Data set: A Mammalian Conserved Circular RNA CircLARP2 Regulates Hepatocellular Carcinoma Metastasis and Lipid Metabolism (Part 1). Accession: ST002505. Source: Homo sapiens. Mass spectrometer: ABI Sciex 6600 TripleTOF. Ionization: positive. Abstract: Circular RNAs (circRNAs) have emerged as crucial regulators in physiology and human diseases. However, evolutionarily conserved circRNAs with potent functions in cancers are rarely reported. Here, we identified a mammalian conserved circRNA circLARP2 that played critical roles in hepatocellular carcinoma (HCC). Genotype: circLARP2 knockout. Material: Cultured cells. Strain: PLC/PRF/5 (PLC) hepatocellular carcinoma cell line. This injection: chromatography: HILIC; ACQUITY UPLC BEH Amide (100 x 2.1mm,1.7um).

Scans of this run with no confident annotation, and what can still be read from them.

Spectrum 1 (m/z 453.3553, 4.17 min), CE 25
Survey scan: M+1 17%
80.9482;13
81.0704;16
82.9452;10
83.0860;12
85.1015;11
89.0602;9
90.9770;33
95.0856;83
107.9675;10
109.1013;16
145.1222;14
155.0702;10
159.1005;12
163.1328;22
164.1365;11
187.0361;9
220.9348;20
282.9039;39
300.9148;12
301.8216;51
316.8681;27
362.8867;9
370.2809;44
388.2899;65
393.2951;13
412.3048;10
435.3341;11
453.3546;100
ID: Small ions: 163.1328 C8H19O3+, 155.0702 C8H11O3+, 145.1222 C8H17O2+, 109.1013 C8H13+, 95.0856 C7H11+, 89.0602 C4H9O2+, 85.1015 C6H13+, 83.0860 C6H11+, 81.0704 C6H9+.

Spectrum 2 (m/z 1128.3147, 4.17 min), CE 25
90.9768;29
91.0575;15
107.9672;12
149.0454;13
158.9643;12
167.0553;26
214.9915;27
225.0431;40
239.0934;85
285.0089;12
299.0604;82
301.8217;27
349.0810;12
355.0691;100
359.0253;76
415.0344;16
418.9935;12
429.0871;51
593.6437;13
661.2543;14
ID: Reads as siloxane background ion.

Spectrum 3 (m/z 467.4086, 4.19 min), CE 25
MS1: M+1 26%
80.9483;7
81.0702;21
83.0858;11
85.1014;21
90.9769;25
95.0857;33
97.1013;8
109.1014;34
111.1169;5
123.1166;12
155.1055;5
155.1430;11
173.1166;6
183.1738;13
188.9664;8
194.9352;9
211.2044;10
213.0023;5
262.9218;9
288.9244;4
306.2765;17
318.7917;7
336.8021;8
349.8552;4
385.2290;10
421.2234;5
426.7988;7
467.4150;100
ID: Small ions: 155.1430 C10H19O+, 123.1166 C9H15+, 111.1169 C8H15+, 109.1014 C8H13+, 97.1013 C7H13+, 95.0857 C7H11+, 85.1014 C6H13+, 83.0858 C6H11+, 81.0702 C6H9+.

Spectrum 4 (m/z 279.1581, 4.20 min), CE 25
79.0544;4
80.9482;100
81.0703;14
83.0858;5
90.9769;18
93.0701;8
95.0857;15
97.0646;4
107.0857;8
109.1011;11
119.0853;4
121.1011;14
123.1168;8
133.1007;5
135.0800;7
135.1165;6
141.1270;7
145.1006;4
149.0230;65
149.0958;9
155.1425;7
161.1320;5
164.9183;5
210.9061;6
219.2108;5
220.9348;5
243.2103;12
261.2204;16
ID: Ion formula probably C16H23O4+. The spectrum may be mixed.

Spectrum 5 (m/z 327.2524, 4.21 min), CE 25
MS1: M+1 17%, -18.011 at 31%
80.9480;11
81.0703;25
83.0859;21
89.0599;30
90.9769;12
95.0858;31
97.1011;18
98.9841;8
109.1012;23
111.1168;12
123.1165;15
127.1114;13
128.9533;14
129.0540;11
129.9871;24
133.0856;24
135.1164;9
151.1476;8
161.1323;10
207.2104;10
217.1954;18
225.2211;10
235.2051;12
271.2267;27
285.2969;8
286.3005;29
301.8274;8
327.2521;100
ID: A weak lead: MG 16:2, C19H34O4, [M+H]+.
Assigned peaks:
81.0703 = C6H9+
83.0859 = C6H11+
95.0858 = C7H11+
97.1011 = C7H13+
109.1012 = C8H13+
111.1168 = C8H15+
123.1165 = C9H15+
127.1114 = C8H15O+
129.0540 = C6H9O3+
135.1164 = C10H15+
151.1476 = C11H19+
161.1323 = C12H17+
207.2104 = C15H27+
217.1954 = C16H25+
225.2211 = C15H29O+
235.2051 = C16H27O+ (C3H8O3 lost)
271.2267 = C16H31O3+ (C3H4O lost)
327.2521 = precursor

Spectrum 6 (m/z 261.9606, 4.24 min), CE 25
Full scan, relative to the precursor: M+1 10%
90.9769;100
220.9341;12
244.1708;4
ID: Reads as inorganic or metal-containing ion.

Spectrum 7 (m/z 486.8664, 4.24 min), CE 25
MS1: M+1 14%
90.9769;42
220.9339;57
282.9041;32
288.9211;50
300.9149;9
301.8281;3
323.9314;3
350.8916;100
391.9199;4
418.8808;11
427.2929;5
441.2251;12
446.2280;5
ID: Reads as inorganic or metal-containing ion.

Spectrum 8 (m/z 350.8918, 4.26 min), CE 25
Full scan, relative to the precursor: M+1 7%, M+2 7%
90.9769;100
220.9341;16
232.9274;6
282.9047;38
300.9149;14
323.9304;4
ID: Reads as inorganic or metal-containing ion.

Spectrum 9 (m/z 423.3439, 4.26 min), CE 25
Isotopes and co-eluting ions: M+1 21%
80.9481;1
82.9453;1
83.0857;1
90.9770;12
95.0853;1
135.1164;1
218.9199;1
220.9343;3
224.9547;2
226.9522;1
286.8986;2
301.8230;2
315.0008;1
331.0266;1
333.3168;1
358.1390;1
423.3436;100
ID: Small ions: 135.1164 C10H15+, 95.0853 C7H11+, 83.0857 C6H11+.

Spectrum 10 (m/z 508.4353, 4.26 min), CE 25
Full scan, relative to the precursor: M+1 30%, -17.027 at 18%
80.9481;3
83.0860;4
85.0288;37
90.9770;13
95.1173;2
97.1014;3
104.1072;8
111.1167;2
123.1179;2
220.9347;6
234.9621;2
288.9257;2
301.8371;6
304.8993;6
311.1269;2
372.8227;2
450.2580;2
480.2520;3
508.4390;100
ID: Small ions: 111.1167 C8H15+, 104.1072 C5H14NO+, 97.1014 C7H13+, 85.0288 C4H5O2+, 83.0860 C6H11+. Possible markers: 104.1072 (choline).

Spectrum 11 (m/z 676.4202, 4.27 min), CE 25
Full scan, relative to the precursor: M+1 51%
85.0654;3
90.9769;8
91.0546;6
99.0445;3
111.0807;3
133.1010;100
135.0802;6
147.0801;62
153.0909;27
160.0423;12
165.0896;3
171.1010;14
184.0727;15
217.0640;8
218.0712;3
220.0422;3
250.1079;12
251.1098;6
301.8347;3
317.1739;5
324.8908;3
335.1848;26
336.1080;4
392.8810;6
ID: Small ions: 147.0801 C10H11O+, 135.0802 C9H11O+, 133.1010 C10H13+, 91.0546 C7H7+.

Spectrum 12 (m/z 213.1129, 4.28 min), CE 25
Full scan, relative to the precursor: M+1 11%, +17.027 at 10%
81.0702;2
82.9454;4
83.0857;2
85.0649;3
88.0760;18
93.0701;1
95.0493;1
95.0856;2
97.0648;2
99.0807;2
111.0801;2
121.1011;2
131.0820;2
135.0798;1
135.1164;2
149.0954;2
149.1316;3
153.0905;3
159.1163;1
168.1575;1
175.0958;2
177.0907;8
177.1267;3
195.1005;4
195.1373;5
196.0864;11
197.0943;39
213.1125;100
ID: C12H13N4+; most likely C12H12N4 as [M+H]+. No structure assigned.
Candidates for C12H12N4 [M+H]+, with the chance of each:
carbazole-3,6,9-triamine, Nc1ccc2c(c1)c1cc(N)ccc1n2N (13%)
carbazole-2,7,9-triamine, Nc1ccc2c3ccc(N)cc3n(N)c2c1 (10%)
5,10-dihydrophenazine-2,8-diamine, Nc1ccc2c(c1)Nc1cc(N)ccc1N2 (5%)
biphenylene-2,3,6,7-tetramine, Nc1cc2c(cc1N)-c1cc(N)c(N)cc1-2 (5%)
not listed (67%)
Assigned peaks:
81.0702 = C6H9+
196.0864 = C12H10N3+ (NH3 lost)
197.0943 = C12H11N3+•
213.1125 = precursor

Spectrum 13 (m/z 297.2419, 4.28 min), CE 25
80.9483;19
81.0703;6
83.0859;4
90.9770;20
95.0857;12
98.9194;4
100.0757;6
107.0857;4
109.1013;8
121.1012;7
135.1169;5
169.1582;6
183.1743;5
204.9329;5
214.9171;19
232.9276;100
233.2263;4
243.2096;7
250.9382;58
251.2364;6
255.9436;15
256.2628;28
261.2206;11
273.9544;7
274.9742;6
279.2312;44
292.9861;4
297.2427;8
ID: Ion formula probably C18H33O3+. Another ion of the same compound would help confirm this. Some main peaks are unassigned, so the spectrum may be mixed. The spectrum may be mixed.

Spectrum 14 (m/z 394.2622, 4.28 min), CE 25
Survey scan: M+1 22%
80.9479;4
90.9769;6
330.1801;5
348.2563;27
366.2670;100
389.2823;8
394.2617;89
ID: Tentative formulas, best first: C19H40NO5S+, score 0.27.

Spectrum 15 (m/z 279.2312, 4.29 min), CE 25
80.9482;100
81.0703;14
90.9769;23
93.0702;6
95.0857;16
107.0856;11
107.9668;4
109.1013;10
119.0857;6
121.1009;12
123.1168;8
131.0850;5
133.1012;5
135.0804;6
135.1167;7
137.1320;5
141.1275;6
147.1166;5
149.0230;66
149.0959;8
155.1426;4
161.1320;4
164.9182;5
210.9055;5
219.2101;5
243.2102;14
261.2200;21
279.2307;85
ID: The ion is C18H31O2+. The spectrum may be mixed.

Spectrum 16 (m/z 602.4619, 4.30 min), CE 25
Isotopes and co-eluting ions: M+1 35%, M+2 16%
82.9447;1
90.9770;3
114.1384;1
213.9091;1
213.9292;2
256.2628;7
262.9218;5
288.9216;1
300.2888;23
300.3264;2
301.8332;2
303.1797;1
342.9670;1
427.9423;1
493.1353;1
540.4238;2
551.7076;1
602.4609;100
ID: Tentative formulas, best first: C33H64NO8+, score 0.27.

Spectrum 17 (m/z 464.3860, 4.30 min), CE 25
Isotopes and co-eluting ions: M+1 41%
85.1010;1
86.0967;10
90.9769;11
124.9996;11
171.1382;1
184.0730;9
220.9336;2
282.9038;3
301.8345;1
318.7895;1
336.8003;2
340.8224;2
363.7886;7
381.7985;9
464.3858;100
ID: Small ions: 171.1382 C10H19O2+, 86.0967 C5H12N+, 85.1010 C6H13+.

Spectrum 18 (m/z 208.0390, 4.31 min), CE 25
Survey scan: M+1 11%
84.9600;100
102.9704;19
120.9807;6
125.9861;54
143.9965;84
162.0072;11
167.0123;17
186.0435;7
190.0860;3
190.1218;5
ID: Reads as calcium adduct ion (CaC7H10N3O2+).

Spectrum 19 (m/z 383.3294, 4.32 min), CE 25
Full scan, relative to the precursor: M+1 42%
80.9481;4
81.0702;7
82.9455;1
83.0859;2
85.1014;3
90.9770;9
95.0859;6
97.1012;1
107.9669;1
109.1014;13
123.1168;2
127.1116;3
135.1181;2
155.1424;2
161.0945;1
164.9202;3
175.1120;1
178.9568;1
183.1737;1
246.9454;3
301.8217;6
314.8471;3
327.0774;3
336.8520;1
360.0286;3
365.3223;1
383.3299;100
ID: C27H43O+; most likely C27H42O as [M+H]+. No structure assigned. A better scan would help confirm this.
Candidates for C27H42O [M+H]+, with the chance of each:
3,5-cholestadien-7-one, CC(C)CCCC(C)C1CCC2C3C(=O)C=C4C=CCCC4(C)C3CCC12C (24%)
CC(C)CCCC(C)C1CCC2C3C(C=O)=C4C=CCCC4(C)C3CCC12C (8%)
CC(C)CCCC(C)C1CCC2C3C=CC4=CC(O)C=CC4(C)C3CCC12C (6%)
CC(C)CCCC(C)C1CCC2C3CC(=O)C4=CC=CCC4(C)C3CCC12C (3%)
CC(C)CCCC(C)C1CCC2C3CC=C4C(=O)C=CCC4(C)C3CCC12C (3%)
not listed (56%)
Assigned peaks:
81.0702 = C6H9+
83.0859 = C6H11+
85.1014 = C6H13+
95.0859 = C7H11+
97.1012 = C7H13+
109.1014 = C8H13+
123.1168 = C9H15+
127.1116 = C8H15O+
155.1424 = C10H19O+
175.1120 = C12H15O+
183.1737 = C12H23O+
383.3299 = precursor
